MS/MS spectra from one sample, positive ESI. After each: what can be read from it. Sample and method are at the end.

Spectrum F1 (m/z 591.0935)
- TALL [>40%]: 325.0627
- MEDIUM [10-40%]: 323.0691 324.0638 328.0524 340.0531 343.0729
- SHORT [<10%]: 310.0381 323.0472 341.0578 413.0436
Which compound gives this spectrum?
Ranked ion formulas (unconfirmed): C21H23N2O18+ 0.14. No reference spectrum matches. Eluted at 159 s.

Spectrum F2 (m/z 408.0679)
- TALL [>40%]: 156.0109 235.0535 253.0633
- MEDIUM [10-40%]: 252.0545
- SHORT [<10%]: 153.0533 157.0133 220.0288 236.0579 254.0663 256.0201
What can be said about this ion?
Best ion formula, uncertain: C17H18N3O5S2+. Likely class: Benzene and substituted derivatives. Eluted at 188 s.
Peak formulas, by exact mass: m/z 256.0201 C9H10N3O2S2+; m/z 253.0633 C11H13N2O3S+; m/z 252.0545 C11H12N2O3S+•; m/z 235.0535 C11H11N2O2S+; m/z 156.0109 C6H6NO2S+; m/z 153.0533 C8H9O3+

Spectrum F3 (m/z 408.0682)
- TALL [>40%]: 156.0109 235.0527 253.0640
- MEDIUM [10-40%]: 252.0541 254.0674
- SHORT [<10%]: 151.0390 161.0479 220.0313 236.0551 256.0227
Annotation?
Best ion formula, uncertain: C17H18N3O5S2+. Likely class: Benzene and substituted derivatives. Eluted at 189 s.
Peak formulas, by exact mass: m/z 253.0640 C11H13N2O3S+; m/z 235.0527 C11H11N2O2S+; m/z 156.0109 C6H6NO2S+; m/z 151.0390 C8H7O3+

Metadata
Mass spectrometer: maXis
Run details: method: positive mode, MS2, maXis; run type: pooled QC
Title: DOM LCMS Interlab Ring Trial - Lab 10
